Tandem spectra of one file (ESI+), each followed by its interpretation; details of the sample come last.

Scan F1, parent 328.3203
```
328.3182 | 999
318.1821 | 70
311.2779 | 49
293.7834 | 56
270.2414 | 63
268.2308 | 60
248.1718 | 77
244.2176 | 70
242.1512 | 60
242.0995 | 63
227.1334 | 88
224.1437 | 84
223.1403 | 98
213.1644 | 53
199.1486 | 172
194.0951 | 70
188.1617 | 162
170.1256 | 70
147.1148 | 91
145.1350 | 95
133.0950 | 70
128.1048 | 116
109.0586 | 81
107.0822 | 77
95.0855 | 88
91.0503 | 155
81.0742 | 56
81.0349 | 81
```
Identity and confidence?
Best ion formula, uncertain: C20H42NO2+. Retention 3.7 min.

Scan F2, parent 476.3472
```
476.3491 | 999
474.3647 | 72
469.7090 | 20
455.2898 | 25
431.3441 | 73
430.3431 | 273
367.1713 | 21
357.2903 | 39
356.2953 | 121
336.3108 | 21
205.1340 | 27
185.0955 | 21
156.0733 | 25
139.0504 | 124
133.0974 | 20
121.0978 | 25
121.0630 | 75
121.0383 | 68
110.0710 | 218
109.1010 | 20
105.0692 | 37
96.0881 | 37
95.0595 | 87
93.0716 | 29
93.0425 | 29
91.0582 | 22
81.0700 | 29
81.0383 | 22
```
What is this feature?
By mass alone: 109.1010 C8H13+, 105.0692 C8H9+, 95.0595 C5H7N2+, 81.0700 C6H9+. Retention 4.1 min.

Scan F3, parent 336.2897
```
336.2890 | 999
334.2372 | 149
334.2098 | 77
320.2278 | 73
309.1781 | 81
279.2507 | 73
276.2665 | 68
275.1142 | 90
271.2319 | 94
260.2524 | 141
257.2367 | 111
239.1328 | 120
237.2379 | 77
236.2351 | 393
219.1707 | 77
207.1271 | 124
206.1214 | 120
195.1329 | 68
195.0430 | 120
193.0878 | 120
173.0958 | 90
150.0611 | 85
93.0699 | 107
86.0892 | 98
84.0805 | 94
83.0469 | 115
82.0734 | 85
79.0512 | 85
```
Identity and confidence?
Composition C21H38NO2+; not identified further. Retention 4.0 min.

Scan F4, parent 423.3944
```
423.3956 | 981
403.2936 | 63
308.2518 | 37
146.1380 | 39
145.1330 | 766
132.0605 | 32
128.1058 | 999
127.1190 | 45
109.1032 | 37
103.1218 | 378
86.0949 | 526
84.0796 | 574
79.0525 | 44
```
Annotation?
Best ion formula, uncertain: C26H51N2O2+. Retention 3.8 min.
Fragment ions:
- 84.0796 C5H10N+
- 86.0949 C5H12N+
- 103.1218 C5H15N2+
- 128.1058 C7H14NO+
- 145.1330 C7H17N2O+
- 423.3956 C26H51N2O2+ (precursor)

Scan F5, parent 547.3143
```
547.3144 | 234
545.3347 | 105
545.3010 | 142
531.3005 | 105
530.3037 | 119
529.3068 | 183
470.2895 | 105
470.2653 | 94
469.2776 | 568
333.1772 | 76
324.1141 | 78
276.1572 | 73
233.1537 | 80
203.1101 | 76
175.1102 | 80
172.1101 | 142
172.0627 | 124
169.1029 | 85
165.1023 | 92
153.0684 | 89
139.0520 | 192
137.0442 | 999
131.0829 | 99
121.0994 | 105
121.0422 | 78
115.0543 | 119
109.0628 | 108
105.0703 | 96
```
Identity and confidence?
By mass alone: 115.0543 C9H7+, 105.0703 C8H9+. Retention 3.5 min.

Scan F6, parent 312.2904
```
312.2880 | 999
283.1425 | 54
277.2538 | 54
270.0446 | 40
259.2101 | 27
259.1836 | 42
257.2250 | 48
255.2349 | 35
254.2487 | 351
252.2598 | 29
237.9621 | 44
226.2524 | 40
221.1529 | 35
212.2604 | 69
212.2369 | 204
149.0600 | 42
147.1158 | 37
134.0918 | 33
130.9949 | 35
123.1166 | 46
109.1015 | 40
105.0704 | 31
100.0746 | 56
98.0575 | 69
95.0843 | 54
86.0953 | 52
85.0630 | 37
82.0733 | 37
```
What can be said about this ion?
Best ion formula, uncertain: C19H38NO2+. Retention 4.2 min.

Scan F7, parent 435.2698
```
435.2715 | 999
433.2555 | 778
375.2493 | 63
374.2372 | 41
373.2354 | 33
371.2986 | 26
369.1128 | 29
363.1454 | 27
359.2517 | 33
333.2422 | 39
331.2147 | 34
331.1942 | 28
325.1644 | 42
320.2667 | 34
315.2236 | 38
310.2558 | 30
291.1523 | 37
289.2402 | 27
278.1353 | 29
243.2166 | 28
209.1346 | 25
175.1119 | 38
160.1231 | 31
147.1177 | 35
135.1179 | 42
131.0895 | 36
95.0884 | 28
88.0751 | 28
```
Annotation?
Best ion formula, uncertain: C23H40NaO6+. This scan alone may not settle the call. Retention 4.1 min.

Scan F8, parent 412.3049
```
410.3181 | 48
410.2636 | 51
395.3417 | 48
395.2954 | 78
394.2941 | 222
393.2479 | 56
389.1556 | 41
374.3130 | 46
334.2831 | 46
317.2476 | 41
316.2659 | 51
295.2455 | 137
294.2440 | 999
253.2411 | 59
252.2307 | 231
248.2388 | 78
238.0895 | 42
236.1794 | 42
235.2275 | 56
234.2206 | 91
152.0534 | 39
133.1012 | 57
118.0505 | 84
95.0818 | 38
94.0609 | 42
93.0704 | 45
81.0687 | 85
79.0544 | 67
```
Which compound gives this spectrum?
Composition C23H42NO5+; not identified further. This scan alone may not settle the call. Retention 3.7 min.

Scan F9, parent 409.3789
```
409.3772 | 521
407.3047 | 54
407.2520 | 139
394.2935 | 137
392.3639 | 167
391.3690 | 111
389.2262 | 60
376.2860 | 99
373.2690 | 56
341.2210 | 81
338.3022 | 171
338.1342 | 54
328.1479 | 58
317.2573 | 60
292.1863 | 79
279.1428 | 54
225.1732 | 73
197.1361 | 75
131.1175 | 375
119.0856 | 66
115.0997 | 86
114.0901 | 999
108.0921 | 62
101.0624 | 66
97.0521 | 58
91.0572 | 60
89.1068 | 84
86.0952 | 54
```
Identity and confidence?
Best ion formula, uncertain: C25H49N2O2+. Retention 3.8 min.
Fragment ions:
- 86.0952 C5H12N+
- 89.1068 C4H13N2+
- 114.0901 C6H12NO+
- 119.0856 C9H11+
- 131.1175 C6H15N2O+
- 338.3022 C21H40NO2+ (C4H9N lost)
- 391.3690 C25H47N2O+ (H2O lost)
- 409.3772 C25H49N2O2+ (precursor)

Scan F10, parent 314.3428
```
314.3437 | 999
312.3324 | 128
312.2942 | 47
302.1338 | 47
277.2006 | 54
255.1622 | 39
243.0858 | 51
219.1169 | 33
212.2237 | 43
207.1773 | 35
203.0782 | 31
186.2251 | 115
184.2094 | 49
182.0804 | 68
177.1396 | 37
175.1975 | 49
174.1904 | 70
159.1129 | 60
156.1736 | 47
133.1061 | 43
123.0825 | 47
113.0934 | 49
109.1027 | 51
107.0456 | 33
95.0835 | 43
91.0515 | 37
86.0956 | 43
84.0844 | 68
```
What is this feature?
By mass alone: 156.1736 C10H22N+, 86.0956 C5H12N+. Possible markers: 86.0956 (leucine or isoleucine immonium). Retention 3.8 min.

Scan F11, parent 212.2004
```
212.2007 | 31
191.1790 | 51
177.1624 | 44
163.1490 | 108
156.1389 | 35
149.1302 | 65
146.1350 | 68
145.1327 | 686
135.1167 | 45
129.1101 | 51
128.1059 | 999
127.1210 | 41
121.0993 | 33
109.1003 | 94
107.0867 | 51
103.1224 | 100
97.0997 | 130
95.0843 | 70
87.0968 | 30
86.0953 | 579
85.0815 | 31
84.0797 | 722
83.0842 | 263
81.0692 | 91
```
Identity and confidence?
C13H26NO+; most likely C13H25NO as [M+H]+. No structure assigned. Retention 3.8 min.
Fragment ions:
- 81.0692 C6H9+
- 83.0842 C6H11+
- 84.0797 C5H10N+
- 86.0953 C5H12N+
- 95.0843 C7H11+
- 97.0997 C7H13+
- 109.1003 C8H13+
- 128.1059 C7H14NO+ (C6H12 lost)
- 135.1167 C10H15+ (C3H11NO lost)
- 177.1624 C13H21+ (H2O + NH3 lost)
- 212.2007 C13H26NO+ (precursor)

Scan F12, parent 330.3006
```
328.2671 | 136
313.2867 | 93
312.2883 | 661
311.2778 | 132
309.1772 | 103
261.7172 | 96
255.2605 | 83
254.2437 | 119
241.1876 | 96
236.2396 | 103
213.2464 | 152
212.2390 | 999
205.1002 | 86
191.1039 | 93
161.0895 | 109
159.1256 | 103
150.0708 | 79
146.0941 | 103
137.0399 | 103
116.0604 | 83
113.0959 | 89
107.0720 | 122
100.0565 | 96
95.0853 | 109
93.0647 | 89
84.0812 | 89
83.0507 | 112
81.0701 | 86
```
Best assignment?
Best ion formula, uncertain: C19H40NO3+. Retention 3.8 min.

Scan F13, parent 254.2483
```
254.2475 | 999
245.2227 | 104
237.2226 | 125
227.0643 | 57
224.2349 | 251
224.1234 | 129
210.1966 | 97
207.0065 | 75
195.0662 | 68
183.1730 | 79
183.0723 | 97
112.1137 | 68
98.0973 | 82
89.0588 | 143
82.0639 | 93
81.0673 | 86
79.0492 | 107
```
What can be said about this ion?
Best ion formula, uncertain: C16H32NO+. Retention 3.8 min.

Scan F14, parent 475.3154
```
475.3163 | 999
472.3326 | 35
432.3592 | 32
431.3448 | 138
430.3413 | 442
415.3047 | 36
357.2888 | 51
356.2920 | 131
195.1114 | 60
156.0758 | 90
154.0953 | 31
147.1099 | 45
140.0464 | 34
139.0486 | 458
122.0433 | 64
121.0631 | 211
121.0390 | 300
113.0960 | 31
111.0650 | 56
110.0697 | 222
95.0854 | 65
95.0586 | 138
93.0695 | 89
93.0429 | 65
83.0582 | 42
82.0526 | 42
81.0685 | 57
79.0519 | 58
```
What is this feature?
By mass alone: 111.0650 C4H7N4+, 95.0854 C7H11+, 93.0695 C7H9+. Retention 4.1 min.

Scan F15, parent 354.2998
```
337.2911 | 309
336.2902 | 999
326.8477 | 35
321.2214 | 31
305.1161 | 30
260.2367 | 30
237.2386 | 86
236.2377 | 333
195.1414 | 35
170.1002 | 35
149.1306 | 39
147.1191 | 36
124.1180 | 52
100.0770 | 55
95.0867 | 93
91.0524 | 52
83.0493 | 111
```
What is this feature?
C21H40NO3+; most likely C21H39NO3 as [M+H]+. No structure assigned. This scan alone may not settle the call. Retention 3.7 min.
Fragment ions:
- 83.0493 C5H7O+
- 236.2377 C16H30N+
- 336.2902 C21H38NO2+ (H2O lost)

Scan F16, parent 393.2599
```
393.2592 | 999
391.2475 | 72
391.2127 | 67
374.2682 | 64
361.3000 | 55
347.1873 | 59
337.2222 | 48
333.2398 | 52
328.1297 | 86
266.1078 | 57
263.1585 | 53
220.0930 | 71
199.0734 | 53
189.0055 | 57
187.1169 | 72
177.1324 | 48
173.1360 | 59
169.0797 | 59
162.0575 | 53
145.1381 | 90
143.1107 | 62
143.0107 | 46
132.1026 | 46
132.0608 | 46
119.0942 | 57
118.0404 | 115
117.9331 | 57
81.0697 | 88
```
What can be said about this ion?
Best ion formula, uncertain: C23H37O5+. This scan alone may not settle the call. Retention 3.6 min.

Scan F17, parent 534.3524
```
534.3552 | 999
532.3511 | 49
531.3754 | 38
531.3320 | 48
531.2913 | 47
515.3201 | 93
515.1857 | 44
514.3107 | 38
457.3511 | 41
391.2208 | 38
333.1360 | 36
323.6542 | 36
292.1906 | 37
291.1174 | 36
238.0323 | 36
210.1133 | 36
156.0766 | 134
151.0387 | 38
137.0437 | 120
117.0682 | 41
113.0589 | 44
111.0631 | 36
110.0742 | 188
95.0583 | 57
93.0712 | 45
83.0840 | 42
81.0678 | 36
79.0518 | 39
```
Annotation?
By mass alone: 83.0840 C6H11+. Retention 3.6 min.

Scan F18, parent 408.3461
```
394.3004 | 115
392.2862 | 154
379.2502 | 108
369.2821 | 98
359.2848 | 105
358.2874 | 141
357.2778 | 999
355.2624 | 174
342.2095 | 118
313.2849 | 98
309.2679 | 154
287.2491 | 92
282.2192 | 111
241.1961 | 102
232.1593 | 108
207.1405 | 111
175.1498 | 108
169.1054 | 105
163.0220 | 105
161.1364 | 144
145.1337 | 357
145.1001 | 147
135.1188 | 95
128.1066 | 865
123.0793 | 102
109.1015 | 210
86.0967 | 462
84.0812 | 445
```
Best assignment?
Best ion formula, uncertain: C25H46NO3+. Retention 3.9 min.

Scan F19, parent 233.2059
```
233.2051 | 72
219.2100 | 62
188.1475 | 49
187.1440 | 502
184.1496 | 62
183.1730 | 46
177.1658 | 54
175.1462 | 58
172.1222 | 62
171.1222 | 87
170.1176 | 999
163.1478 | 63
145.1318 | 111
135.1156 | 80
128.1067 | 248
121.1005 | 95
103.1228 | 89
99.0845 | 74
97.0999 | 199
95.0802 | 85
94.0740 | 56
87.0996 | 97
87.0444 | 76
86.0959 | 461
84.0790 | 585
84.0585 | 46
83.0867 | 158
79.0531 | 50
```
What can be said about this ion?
By mass alone: 103.1228 C5H15N2+, 86.0959 C5H12N+. Possible markers: 86.0959 (leucine or isoleucine immonium). Retention 4.1 min.

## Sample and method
Species: Homo sapiens
Instrument: maXis
Extract: methanol-water (1:1)
Material: feces
Clinical group: healthy
Method: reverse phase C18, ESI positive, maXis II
Dataset: twin study
Tags: fecal, NAFLD, twins
